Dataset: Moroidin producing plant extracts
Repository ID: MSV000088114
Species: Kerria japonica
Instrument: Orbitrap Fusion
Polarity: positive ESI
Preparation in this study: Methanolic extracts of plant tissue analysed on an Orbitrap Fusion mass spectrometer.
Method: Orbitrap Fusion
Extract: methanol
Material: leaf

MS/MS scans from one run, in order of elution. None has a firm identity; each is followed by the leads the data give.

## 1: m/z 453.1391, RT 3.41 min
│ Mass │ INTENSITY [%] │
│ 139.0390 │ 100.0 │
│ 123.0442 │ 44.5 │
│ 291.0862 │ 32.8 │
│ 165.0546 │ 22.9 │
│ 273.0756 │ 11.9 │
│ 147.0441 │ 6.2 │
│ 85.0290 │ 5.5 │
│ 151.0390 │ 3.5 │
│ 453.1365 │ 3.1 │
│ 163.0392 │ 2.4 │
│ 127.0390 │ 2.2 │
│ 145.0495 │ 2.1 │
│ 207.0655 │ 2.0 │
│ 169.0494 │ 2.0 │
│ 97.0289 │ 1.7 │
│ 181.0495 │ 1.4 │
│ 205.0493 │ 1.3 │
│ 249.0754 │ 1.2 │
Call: [M+H]+ of C21H24O11; a weak lead is Catechin 7-O-glucopyranoside, OCC1OC(Oc2cc(O)c3c(c2)OC(c2ccc(O)c(O)c2)C(O)C3)C(O)C(O)C1O or something close to it.
Candidates for C21H24O11 [M+H]+, with the chance of each: 31% Catechin 7-O-glucopyranoside, OCC1OC(Oc2cc(O)c3c(c2)OC(c2ccc(O)c(O)c2)C(O)C3)C(O)C(O)C1O; 17% Catechin-5-O-glucoside, OCC1OC(Oc2cc(O)cc3c2CC(O)C(c2ccc(O)c(O)c2)O3)C(O)C(O)C1O; 7% Catechin 4'-O-glucopyranoside, OCC1OC(Oc2ccc(C3Oc4cc(O)cc(O)c4CC3O)cc2O)C(O)C(O)C1O; 5% Catechin 3'-glucoside, OCC1OC(Oc2cc(C3Oc4cc(O)cc(O)c4CC3O)ccc2O)C(O)C(O)C1O; 40% something else
Fragment ions: m/z 85.0290 C4H5O2+; m/z 123.0442 C7H7O2+; m/z 139.0390 C7H7O3+; m/z 147.0441 C9H7O2+; m/z 165.0546 C9H9O3+; m/z 273.0756 C15H13O5+; m/z 291.0862 C15H15O6+; m/z 453.1365 C21H25O11+ (precursor)

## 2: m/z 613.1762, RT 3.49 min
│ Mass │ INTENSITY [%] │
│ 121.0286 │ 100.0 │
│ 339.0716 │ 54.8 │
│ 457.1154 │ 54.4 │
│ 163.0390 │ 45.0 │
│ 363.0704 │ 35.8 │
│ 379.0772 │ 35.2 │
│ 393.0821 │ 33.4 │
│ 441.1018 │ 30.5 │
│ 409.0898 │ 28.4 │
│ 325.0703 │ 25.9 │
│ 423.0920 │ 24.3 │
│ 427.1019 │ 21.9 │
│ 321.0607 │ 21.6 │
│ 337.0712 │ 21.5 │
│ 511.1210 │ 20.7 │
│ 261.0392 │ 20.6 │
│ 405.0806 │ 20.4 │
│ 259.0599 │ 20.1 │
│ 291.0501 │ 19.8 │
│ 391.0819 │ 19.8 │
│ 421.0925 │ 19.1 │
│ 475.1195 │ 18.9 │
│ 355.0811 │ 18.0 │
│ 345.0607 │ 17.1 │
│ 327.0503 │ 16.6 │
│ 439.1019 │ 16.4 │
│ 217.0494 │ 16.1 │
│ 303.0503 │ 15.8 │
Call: [M+H]+ of C27H32O16; a weak lead is O=C(CC(=O)c1c(O)c(C2OC(CO)C(O)C(O)C2O)c(O)c(C2OC(CO)C(O)C(O)C2O)c1O)c1ccc(O)cc1 or something close to it.
Candidates for C27H32O16 [M+H]+, with the chance of each: 41% O=C(CC(=O)c1c(O)c(C2OC(CO)C(O)C(O)C2O)c(O)c(C2OC(CO)C(O)C(O)C2O)c1O)c1ccc(O)cc1; 14% O=C1CC(O)(c2ccc(O)cc2)Oc2c1c(O)c(C1OC(CO)C(O)C(O)C1O)c(O)c2C1OC(CO)C(O)C(O)C1O; 45% something else
Fragment ions: m/z 121.0286 C7H5O2+; m/z 163.0390 C9H7O3+; m/z 217.0494 C12H9O4+; m/z 259.0599 C14H11O5+; m/z 261.0392 C13H9O6+; m/z 291.0501 C14H11O7+; m/z 303.0503 C15H11O7+; m/z 321.0607 C15H13O8+; m/z 325.0703 C18H13O6+; m/z 327.0503 C17H11O7+; m/z 337.0712 C19H13O6+; m/z 339.0716 C15H15O9+; m/z 345.0607 C17H13O8+; m/z 355.0811 C19H15O7+; m/z 363.0704 C17H15O9+; m/z 393.0821 C18H17O10+; m/z 423.0920 C19H19O11+

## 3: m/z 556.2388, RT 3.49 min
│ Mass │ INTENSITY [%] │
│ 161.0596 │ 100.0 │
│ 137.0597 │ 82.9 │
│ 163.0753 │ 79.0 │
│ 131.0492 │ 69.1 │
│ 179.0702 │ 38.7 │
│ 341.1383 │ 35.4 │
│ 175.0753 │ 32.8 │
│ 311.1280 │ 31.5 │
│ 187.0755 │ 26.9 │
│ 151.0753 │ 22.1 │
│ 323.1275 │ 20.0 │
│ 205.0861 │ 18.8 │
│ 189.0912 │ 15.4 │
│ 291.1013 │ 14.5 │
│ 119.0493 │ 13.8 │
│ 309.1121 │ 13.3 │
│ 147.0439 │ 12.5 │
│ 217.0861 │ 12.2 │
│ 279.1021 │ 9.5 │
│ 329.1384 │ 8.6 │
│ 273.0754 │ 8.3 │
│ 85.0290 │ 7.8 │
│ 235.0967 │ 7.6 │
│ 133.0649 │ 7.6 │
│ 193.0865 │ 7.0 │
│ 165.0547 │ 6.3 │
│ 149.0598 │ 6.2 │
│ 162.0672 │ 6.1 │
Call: [M+NH4]+ of C26H34O12; a weak lead is COc1cc(C(OC2OC(CO)C(O)C(O)C2O)C(CO)Oc2ccc(C=CCO)cc2OC)ccc1O or something close to it.
Candidates for C26H34O12 [M+NH4]+, with the chance of each: 30% Citrusin A, COc1cc(C=CCO)ccc1OC(CO)C(O)c1ccc(OC2OC(CO)C(O)C(O)C2O)c(OC)c1; 13% COc1ccc(C(OC2OC(CO)C(O)C(O)C2O)C(CO)Oc2ccc(C=CCO)cc2OC)cc1O; 11% COc1cc(C(OC2OC(CO)C(O)C(O)C2O)C(CO)Oc2ccc(C=CCO)cc2OC)ccc1O; 7% COc1cc(C(O)C(CO)Oc2ccc(C=CCOC3OC(CO)C(O)C(O)C3O)cc2OC)ccc1O; 7% COc1cc(C(O)C(COC2OC(CO)C(O)C(O)C2O)Oc2ccc(C=CCO)cc2OC)ccc1O; 32% something else
Fragment ions: m/z 85.0290 C4H5O2+; m/z 119.0493 C8H7O+; m/z 131.0492 C9H7O+; m/z 133.0649 C9H9O+; m/z 137.0597 C8H9O2+; m/z 147.0439 C9H7O2+; m/z 149.0598 C9H9O2+; m/z 151.0753 C9H11O2+; m/z 161.0596 C10H9O2+; m/z 163.0753 C10H11O2+; m/z 165.0547 C9H9O3+; m/z 175.0753 C11H11O2+; m/z 179.0702 C10H11O3+; m/z 187.0755 C12H11O2+; m/z 189.0912 C12H13O2+; m/z 193.0865 C11H13O3+; m/z 205.0861 C12H13O3+; m/z 217.0861 C13H13O3+; m/z 235.0967 C13H15O4+; m/z 273.0754 C15H13O5+; m/z 279.1021 C18H15O3+; m/z 291.1013 C19H15O3+; m/z 329.1384 C19H21O5+

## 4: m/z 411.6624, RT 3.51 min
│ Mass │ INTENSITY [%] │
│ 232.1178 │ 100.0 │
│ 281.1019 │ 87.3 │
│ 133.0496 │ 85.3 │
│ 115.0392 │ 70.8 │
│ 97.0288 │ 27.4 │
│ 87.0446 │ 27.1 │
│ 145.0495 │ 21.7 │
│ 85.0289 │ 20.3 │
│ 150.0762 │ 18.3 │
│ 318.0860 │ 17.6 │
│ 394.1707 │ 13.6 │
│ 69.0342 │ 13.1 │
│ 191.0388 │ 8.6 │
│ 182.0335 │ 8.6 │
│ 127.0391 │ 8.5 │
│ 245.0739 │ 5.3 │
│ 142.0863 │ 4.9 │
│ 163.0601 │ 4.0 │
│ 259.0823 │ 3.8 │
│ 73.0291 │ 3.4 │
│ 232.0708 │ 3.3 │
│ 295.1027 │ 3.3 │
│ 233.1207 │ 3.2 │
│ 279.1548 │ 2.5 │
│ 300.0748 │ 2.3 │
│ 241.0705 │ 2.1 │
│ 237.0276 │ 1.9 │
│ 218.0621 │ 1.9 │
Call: Low-mass fragments fit 150.0762 C5H12NO4+, 145.0495 C6H9O4+, 133.0496 C5H9O4+, 127.0391 C6H7O3+, 115.0392 C5H7O3+, 97.0288 C5H5O2+, 87.0446 C4H7O2+, 85.0289 C4H5O2+. Formula: undetermined. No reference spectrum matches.

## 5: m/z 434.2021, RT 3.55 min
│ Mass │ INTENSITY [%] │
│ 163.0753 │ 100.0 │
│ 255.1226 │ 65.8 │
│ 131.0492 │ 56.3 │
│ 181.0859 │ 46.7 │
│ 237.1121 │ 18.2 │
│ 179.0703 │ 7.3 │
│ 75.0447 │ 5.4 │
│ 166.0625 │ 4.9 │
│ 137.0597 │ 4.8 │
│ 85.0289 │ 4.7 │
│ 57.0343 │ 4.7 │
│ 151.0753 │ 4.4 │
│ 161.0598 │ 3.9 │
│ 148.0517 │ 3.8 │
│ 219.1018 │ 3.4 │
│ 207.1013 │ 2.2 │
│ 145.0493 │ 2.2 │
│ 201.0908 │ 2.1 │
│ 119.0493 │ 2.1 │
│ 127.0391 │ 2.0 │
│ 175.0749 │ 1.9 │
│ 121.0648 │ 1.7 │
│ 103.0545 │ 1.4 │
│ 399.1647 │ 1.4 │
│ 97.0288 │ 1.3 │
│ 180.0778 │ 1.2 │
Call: [M+NH4]+ of C19H28O10; a weak lead is COc1cc(C=CCO)ccc1OC(CO)COC1OC(CO)C(O)C(O)C1O or something close to it.
Candidates for C19H28O10 [M+NH4]+, with the chance of each: 28% COc1cc(C=CCO)ccc1OC(CO)COC1OC(CO)C(O)C(O)C1O; 13% COc1cc(C=CCOC(CO)COC2OC(CO)C(O)C(O)C2O)ccc1O; 59% something else
Fragment ions: m/z 57.0343 C3H5O+; m/z 75.0447 C3H7O2+; m/z 85.0289 C4H5O2+; m/z 131.0492 C9H7O+; m/z 137.0597 C8H9O2+; m/z 151.0753 C9H11O2+; m/z 163.0753 C10H11O2+; m/z 179.0703 C10H11O3+; m/z 181.0859 C10H13O3+; m/z 237.1121 C13H17O4+; m/z 255.1226 C13H19O5+

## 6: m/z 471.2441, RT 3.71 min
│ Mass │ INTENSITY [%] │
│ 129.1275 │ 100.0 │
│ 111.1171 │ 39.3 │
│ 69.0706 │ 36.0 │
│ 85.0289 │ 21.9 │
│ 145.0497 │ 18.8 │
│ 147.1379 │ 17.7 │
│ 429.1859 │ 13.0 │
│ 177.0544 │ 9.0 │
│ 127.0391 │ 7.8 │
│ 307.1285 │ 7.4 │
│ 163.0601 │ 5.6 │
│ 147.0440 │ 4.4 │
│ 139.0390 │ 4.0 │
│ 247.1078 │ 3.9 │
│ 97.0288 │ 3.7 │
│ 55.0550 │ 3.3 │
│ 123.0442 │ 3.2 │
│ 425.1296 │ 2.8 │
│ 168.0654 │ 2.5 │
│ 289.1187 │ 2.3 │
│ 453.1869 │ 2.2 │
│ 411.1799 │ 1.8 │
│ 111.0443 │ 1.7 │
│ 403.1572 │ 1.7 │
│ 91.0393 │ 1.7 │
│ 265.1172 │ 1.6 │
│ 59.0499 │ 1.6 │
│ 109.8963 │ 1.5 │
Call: [M+H]+ of C20H38O12; probably CC(C)CCC(O)CCOC1OC(CO)C(O)C(O)C1OC1OC(CO)C(O)C(O)C1O or a near isomer.
Candidates for C20H38O12 [M+H]+, with the chance of each: 78% CC(C)CCC(O)CCOC1OC(CO)C(O)C(O)C1OC1OC(CO)C(O)C(O)C1O; 22% something else
Fragment ions: m/z 69.0706 C5H9+; m/z 85.0289 C4H5O2+; m/z 111.1171 C8H15+; m/z 127.0391 C6H7O3+; m/z 129.1275 C8H17O+; m/z 139.0390 C7H7O3+; m/z 145.0497 C6H9O4+; m/z 147.0440 C9H7O2+; m/z 147.1379 C8H19O2+; m/z 163.0601 C6H11O5+; m/z 177.0544 C10H9O3+

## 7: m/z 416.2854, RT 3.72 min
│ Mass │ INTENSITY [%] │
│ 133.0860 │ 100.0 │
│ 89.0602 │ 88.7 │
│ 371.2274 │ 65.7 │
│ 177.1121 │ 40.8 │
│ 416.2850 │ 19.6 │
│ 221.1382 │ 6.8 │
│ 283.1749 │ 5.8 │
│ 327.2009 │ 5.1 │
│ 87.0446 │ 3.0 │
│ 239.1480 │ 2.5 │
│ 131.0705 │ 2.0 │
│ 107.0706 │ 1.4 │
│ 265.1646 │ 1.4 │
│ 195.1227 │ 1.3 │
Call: Ion C18H42NO9+, likely [M+NH4]+ of C18H38O9; structure open. Likely class: Organooxygen compounds.
Candidates for C18H38O9 [M+NH4]+, with the chance of each: 41% 3,6,9,12,15,18,21,24-octaoxahexacosan-1-ol, CCOCCOCCOCCOCCOCCOCCOCCOCCO; 59% something else
Fragment ions: m/z 89.0602 C4H9O2+; m/z 133.0860 C6H13O3+; m/z 177.1121 C8H17O4+; m/z 221.1382 C10H21O5+; m/z 283.1749 C12H27O7+; m/z 327.2009 C14H31O8+ loss of C4H11NO; m/z 371.2274 C16H35O9+ loss of C2H7N; m/z 416.2850 C18H42NO9+ (precursor)

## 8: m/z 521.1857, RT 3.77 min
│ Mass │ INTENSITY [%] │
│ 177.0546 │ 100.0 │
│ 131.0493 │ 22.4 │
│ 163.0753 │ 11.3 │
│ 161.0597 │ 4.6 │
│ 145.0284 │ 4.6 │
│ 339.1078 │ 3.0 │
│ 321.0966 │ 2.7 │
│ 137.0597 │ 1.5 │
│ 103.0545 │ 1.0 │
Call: Ion C22H33O14+, likely [M+H]+ of C22H32O14; structure open.
Candidates for C22H32O14 [M+H]+, with the chance of each: 11% COc1cc(C=CC(=O)OCC2OC(OCC(O)C(O)C(O)C(O)CO)C(O)C(O)C2O)ccc1O (in silico); 89% something else
Fragment ions: m/z 131.0493 C9H7O+; m/z 145.0284 C9H5O2+; m/z 161.0597 C10H9O2+; m/z 163.0753 C10H11O2+; m/z 177.0546 C10H9O3+

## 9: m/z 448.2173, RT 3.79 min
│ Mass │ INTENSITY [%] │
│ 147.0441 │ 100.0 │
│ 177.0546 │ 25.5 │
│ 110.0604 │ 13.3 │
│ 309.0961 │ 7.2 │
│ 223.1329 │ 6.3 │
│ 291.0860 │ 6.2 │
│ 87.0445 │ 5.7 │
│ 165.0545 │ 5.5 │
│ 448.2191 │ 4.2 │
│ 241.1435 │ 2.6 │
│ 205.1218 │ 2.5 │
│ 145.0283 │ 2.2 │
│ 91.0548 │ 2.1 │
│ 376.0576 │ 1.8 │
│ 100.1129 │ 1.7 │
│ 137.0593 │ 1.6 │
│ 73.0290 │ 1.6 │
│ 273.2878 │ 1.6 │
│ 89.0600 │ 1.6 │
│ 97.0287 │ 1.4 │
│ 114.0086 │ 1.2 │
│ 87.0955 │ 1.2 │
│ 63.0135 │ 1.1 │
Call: Low-mass fragments fit 110.0604 C6H8NO+, 87.0445 C4H7O2+. Formula: undetermined. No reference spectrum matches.

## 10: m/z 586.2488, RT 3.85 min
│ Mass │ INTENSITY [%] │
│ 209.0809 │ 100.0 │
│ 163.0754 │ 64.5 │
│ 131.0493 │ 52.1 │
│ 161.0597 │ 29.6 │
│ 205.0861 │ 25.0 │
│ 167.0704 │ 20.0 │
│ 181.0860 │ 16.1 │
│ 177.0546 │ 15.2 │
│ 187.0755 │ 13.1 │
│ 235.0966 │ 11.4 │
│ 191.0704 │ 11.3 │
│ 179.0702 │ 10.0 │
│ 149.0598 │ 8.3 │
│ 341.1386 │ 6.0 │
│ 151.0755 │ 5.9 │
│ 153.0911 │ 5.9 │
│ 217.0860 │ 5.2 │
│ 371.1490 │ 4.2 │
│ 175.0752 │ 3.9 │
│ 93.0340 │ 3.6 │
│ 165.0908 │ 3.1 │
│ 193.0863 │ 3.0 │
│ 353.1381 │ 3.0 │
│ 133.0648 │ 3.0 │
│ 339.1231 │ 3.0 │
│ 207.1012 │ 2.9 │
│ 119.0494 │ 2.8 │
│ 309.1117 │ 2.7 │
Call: [M+NH4]+ of C27H36O13; a weak lead is COc1cc(C=CCO)ccc1OC(CO)C(OC1OC(CO)C(O)C(O)C1O)c1cc(OC)c(O)c(OC)c1 or something close to it.
Candidates for C27H36O13 [M+NH4]+, with the chance of each: 15% COc1cc(C=CCO)ccc1OC(CO)C(OC1OC(CO)C(O)C(O)C1O)c1cc(OC)c(O)c(OC)c1; 7% COc1cc(C=CCO)ccc1OC(CO)C(O)c1cc(OC)c(OC2OC(CO)C(O)C(O)C2O)c(OC)c1; 4% Guaiacylglycerol beta-sinapyl ether 7-O-glucoside, COc1cc(C(OC2OC(CO)C(O)C(O)C2O)C(CO)Oc2c(OC)cc(C=CCO)cc2OC)ccc1O; 3% Citrusin B, COc1cc(C(O)C(CO)Oc2c(OC)cc(C=CCO)cc2OC)ccc1OC1OC(CO)C(O)C(O)C1O; 71% something else
Fragment ions: m/z 131.0493 C9H7O+; m/z 149.0598 C9H9O2+; m/z 151.0755 C9H11O2+; m/z 153.0911 C9H13O2+; m/z 161.0597 C10H9O2+; m/z 163.0754 C10H11O2+; m/z 167.0704 C9H11O3+; m/z 177.0546 C10H9O3+; m/z 179.0702 C10H11O3+; m/z 181.0860 C10H13O3+; m/z 187.0755 C12H11O2+; m/z 191.0704 C11H11O3+; m/z 205.0861 C12H13O3+; m/z 209.0809 C11H13O4+; m/z 217.0860 C13H13O3+; m/z 235.0966 C13H15O4+

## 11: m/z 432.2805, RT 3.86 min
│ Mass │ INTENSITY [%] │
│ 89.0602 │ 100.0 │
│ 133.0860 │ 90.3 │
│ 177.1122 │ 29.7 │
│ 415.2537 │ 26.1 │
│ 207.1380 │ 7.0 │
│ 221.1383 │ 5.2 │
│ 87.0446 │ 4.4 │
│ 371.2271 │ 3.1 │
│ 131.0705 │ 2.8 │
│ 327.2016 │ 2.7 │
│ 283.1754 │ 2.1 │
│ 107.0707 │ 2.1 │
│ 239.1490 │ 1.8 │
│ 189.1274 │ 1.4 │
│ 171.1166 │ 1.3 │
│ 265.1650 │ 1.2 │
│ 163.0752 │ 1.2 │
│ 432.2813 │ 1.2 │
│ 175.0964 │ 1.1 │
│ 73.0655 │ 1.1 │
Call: [M+NH4]+ of C18H38O10, probably Nonaethylene glycol, OCCOCCOCCOCCOCCOCCOCCOCCOCCO.
Candidates for C18H38O10 [M+NH4]+, with the chance of each: 88% Nonaethylene glycol, OCCOCCOCCOCCOCCOCCOCCOCCOCCO; 12% something else
Fragment ions: m/z 87.0446 C4H7O2+; m/z 89.0602 C4H9O2+ (piece *CCOCCO); m/z 133.0860 C6H13O3+ (piece *CCOCCOCCO); m/z 177.1122 C8H17O4+ (piece *CCOCCOCCOCCO); m/z 207.1380 C13H19O2+; m/z 221.1383 C10H21O5+ (piece *CCOCCOCCOCCOCCO); m/z 415.2537 C18H39O10+ loss of NH3; m/z 432.2813 C18H42NO10+ (precursor)

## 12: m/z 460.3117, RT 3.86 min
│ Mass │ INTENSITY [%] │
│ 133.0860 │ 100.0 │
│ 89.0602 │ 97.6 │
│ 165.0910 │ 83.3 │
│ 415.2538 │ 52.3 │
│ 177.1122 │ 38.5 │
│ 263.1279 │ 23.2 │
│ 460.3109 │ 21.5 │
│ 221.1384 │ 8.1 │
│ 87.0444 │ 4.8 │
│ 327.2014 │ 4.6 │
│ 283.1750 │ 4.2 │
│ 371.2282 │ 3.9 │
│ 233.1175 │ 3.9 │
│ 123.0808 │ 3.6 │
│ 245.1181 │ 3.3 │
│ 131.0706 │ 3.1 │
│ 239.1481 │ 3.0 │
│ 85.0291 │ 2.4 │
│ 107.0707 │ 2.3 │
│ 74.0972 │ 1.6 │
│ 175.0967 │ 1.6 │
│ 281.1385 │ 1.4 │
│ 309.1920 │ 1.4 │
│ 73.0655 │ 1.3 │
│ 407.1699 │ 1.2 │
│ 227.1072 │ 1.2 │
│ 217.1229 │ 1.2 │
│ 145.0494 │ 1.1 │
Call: [M+NH4]+ of C20H42O10; best candidate, uncertain: PEG-10EO, CCOCCOCCOCCOCCOCCOCCOCCOCCOCCO.
Candidates for C20H42O10 [M+NH4]+, with the chance of each: 51% PEG-10EO, CCOCCOCCOCCOCCOCCOCCOCCOCCOCCO; 49% something else
Fragment ions: m/z 87.0444 C4H7O2+; m/z 89.0602 C4H9O2+; m/z 133.0860 C6H13O3+; m/z 165.0910 C10H13O2+; m/z 177.1122 C8H17O4+; m/z 221.1384 C10H21O5+; m/z 283.1750 C12H27O7+; m/z 327.2014 C14H31O8+; m/z 415.2538 C18H39O10+ loss of C2H7N; m/z 460.3109 C20H46NO10+ (precursor)

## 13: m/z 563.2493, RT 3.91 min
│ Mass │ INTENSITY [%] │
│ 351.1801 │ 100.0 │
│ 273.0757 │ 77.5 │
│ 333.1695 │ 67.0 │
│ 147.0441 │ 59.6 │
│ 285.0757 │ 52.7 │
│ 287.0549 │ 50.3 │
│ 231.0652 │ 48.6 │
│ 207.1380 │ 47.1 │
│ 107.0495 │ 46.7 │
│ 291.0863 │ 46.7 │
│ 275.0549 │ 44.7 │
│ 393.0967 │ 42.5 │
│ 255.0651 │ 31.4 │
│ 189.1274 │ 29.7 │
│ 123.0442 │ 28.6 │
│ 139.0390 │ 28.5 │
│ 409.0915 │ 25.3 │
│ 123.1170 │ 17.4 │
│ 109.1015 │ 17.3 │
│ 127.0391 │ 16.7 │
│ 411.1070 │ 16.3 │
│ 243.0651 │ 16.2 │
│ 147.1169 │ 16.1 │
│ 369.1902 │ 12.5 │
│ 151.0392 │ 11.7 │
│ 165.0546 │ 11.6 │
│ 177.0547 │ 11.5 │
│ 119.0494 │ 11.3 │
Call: Tentative formulas, best first: C29H39O11+, score 0.81. Under C29H39O11+: fragment formulas: 369.1902 C19H29O7+, 351.1801 C19H27O6+, 333.1695 C19H25O5+, 291.0863 C15H15O6+, 287.0549 C15H11O6+, 285.0757 C16H13O5+, 275.0549 C14H11O6+, 273.0757 C15H13O5+, 255.0651 C15H11O4+, 243.0651 C14H11O4+, 231.0652 C13H11O4+, 207.1380 C13H19O2+, 189.1274 C13H17O+, 177.0547 C10H9O3+, 165.0546 C9H9O3+, 151.0392 C8H7O3+, 147.1169 C11H15+, 147.0441 C9H7O2+, 139.0390 C7H7O3+, 127.0391 C6H7O3+, 123.1170 C9H15+, 123.0442 C7H7O2+, 119.0494 C8H7O+, 109.1015 C8H13+, 107.0495 C7H7O+. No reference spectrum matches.

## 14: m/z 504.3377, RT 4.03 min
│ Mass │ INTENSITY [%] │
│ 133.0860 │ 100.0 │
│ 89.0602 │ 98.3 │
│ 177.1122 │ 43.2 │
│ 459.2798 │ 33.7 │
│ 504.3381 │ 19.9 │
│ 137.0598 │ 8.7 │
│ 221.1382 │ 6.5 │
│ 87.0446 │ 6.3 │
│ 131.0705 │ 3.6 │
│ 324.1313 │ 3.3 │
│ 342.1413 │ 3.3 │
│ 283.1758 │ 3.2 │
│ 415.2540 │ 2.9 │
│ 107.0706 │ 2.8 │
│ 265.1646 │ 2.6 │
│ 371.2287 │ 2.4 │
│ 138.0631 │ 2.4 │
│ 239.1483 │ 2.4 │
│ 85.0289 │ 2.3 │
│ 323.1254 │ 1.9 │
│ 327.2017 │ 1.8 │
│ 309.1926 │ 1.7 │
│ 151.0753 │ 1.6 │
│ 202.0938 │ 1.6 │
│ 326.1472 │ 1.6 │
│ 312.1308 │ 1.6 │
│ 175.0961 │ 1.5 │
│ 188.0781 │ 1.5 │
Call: [M+NH4]+ of C22H46O11; best candidate, uncertain: CCOCCOCCOCCOCCOCCOCCOCCOCCOCCOCCO.
Candidates for C22H46O11 [M+NH4]+, with the chance of each: 63% CCOCCOCCOCCOCCOCCOCCOCCOCCOCCOCCO; 3% OCCOCCOCCOCCOCCCCOCCOCCOCCOCCOCCO; 34% something else
Fragment ions: m/z 87.0446 C4H7O2+; m/z 89.0602 C4H9O2+; m/z 133.0860 C6H13O3+; m/z 137.0598 C8H9O2+; m/z 177.1122 C8H17O4+; m/z 221.1382 C10H21O5+; m/z 459.2798 C20H43O11+ loss of C2H7N; m/z 504.3381 C22H50NO11+ (precursor)

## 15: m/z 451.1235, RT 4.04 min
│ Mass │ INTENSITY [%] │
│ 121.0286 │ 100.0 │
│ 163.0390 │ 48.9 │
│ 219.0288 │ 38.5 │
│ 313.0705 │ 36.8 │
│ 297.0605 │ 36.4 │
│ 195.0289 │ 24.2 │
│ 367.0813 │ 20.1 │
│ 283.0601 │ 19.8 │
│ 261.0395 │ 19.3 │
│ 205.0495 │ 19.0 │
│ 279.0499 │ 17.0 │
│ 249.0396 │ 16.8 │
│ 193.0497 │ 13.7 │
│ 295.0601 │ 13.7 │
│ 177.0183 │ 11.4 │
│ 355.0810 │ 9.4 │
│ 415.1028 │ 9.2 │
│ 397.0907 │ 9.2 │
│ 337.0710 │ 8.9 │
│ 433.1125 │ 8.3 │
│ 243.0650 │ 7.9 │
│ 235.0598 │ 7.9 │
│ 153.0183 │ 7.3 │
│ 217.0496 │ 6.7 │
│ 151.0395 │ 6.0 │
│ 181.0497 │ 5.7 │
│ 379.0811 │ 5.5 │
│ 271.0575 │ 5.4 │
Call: [M+H]+ of C21H22O11; best candidate, uncertain: 6C-glucosyl-2-hydroxynaringenin, O=C(CC(=O)c1c(O)cc(O)c(C2OC(CO)C(O)C(O)C2O)c1O)c1ccc(O)cc1.
Candidates for C21H22O11 [M+H]+, with the chance of each: 55% 6C-glucosyl-2-hydroxynaringenin, O=C(CC(=O)c1c(O)cc(O)c(C2OC(CO)C(O)C(O)C2O)c1O)c1ccc(O)cc1; 5% O=C1CC(O)(c2ccc(O)cc2)Oc2c1c(O)cc(O)c2C1OC(CO)C(O)C(O)C1O; 40% something else
Fragment ions: m/z 121.0286 C7H5O2+; m/z 151.0395 C8H7O3+; m/z 153.0183 C7H5O4+; m/z 163.0390 C9H7O3+; m/z 177.0183 C9H5O4+; m/z 181.0497 C9H9O4+; m/z 193.0497 C10H9O4+; m/z 195.0289 C9H7O5+; m/z 205.0495 C11H9O4+; m/z 217.0496 C12H9O4+; m/z 219.0288 C11H7O5+; m/z 235.0598 C12H11O5+; m/z 243.0650 C14H11O4+; m/z 249.0396 C12H9O6+; m/z 261.0395 C13H9O6+; m/z 279.0499 C13H11O7+; m/z 283.0601 C16H11O5+; m/z 297.0605 C13H13O8+; m/z 313.0705 C17H13O6+; m/z 337.0710 C19H13O6+; m/z 355.0810 C19H15O7+ loss of C2H8O4; m/z 367.0813 C20H15O7+ loss of CH8O4; m/z 379.0811 C21H15O7+ loss of H8O4; m/z 415.1028 C21H19O9+ loss of 2 H2O; m/z 433.1125 C21H21O10+ loss of H2O

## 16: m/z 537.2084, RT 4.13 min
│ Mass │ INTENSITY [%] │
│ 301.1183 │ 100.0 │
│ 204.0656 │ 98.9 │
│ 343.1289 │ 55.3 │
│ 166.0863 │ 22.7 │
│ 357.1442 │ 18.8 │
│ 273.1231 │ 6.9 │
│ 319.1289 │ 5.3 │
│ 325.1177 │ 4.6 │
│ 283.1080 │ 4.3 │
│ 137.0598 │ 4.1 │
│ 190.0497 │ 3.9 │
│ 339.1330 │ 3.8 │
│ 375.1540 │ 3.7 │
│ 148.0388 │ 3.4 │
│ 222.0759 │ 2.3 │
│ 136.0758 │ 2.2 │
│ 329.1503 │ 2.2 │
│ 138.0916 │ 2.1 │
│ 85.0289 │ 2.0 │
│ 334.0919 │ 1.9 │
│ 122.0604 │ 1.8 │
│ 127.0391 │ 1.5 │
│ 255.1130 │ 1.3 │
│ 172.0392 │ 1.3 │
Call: Ion C25H33N2O11+, likely [M+H]+ of C25H32N2O11; structure open.
Fragment ions: m/z 137.0598 C8H9O2+; m/z 166.0863 C9H12NO2+; m/z 204.0656 C11H10NO3+; m/z 273.1231 C15H17N2O3+; m/z 283.1080 C16H15N2O3+; m/z 301.1183 C16H17N2O4+; m/z 319.1289 C16H19N2O5+; m/z 325.1177 C18H17N2O4+; m/z 343.1289 C18H19N2O5+; m/z 357.1442 C19H21N2O5+

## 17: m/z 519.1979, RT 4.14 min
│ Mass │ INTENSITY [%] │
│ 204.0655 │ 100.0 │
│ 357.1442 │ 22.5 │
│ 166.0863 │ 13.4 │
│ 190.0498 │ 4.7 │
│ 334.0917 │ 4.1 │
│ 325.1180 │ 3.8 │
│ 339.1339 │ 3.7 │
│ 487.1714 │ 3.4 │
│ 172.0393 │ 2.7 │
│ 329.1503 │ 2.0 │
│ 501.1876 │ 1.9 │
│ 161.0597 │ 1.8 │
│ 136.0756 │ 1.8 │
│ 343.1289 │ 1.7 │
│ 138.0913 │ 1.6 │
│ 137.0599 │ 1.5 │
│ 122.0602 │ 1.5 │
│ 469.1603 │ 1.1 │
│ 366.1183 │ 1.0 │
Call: Ion formula probably C25H31N2O10+. This ion alone may not settle the call.
Fragment ions: m/z 166.0863 C9H12NO2+; m/z 190.0498 C10H8NO3+; m/z 204.0655 C11H10NO3+; m/z 334.0917 C16H16NO7+; m/z 357.1442 C19H21N2O5+

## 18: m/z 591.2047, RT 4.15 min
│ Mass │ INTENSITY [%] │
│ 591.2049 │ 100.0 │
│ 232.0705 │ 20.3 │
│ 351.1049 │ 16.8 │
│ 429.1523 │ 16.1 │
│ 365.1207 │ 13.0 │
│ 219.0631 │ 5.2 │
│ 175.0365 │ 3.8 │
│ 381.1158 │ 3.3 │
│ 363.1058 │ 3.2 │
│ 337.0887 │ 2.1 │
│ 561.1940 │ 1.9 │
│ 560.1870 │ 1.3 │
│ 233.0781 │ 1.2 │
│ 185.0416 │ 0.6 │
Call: [M+Na]+ of C27H36O13; a weak lead is Citrusin B, COc1cc(C(O)C(CO)Oc2c(OC)cc(C=CCO)cc2OC)ccc1OC1OC(CO)C(O)C(O)C1O or something close to it.
Candidates for C27H36O13 [M+Na]+, with the chance of each: 61% Citrusin B, COc1cc(C(O)C(CO)Oc2c(OC)cc(C=CCO)cc2OC)ccc1OC1OC(CO)C(O)C(O)C1O; 39% something else
Fragment ions: m/z 175.0365 C8H8NaO3+; m/z 219.0631 C10H12NaO4+; m/z 232.0705 C11H13NaO4+•; m/z 233.0781 C11H14NaO4+; m/z 351.1049 C15H20NaO8+; m/z 363.1058 C16H20NaO8+; m/z 365.1207 C16H22NaO8+; m/z 381.1158 C16H22NaO9+; m/z 429.1523 C21H26NaO8+; m/z 561.1940 C26H34NaO12+ loss of CH2O; m/z 591.2049 C27H36NaO13+ (precursor)

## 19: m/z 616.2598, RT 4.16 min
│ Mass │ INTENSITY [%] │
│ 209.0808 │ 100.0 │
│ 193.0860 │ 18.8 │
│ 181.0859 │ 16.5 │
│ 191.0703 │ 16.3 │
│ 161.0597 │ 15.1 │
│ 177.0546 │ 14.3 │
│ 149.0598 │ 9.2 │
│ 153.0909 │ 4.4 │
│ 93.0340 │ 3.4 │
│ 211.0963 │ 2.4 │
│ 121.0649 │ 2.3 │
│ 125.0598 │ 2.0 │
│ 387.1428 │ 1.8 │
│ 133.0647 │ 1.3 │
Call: [M+NH4]+ of C28H38O14; a weak lead is COc1cc(C=CCO)cc(OC)c1OC(CO)C(O)c1cc(OC)c(OC2OC(CO)C(O)C(O)C2O)c(OC)c1 or something close to it.
Candidates for C28H38O14 [M+NH4]+, with the chance of each: 11% COc1cc(C=CCO)cc(OC)c1OC(CO)C(O)c1cc(OC)c(OC2OC(CO)C(O)C(O)C2O)c(OC)c1; 9% COc1cc(C(O)C(COC2OC(CO)C(O)C(O)C2O)Oc2c(OC)cc(C=CCO)cc2OC)cc(OC)c1O; 4% COc1cc(C(O)C(CO)Oc2c(OC)cc(C=CCOC3OC(CO)C(O)C(O)C3O)cc2OC)cc(OC)c1O; 3% COc1cc(C(O)C(COC2C(O)OC(CO)C(O)C2O)Oc2c(OC)cc(C=CCO)cc2OC)cc(OC)c1O; 73% something else
Fragment ions: m/z 149.0598 C9H9O2+; m/z 153.0909 C9H13O2+; m/z 161.0597 C10H9O2+; m/z 177.0546 C10H9O3+; m/z 181.0859 C10H13O3+; m/z 191.0703 C11H11O3+; m/z 193.0860 C11H13O3+; m/z 209.0808 C11H13O4+
